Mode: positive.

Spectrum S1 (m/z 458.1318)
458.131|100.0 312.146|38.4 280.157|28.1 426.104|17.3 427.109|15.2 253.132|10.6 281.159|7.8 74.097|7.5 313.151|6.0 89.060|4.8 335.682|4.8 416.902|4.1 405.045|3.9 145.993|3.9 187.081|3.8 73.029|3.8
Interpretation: Fragments with one fitting formula: 89.060 C4H9O2+, 74.097 C4H12N+. RT = 3.6 min

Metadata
Instrument: Q Exactive HF
Study design: Non-targeted LC-MS/MS profiling of the soil metabolome from a forest, sampled. The runs are soil samples with blanks and pooled QC; no treatment groups are defined.
Preparation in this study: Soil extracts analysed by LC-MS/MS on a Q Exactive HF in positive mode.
This injection: run type: pooled QC
Dataset: Tuebingen Forest Soil Meta-Metabolome
Tags: Soil, Meta-Metabolome
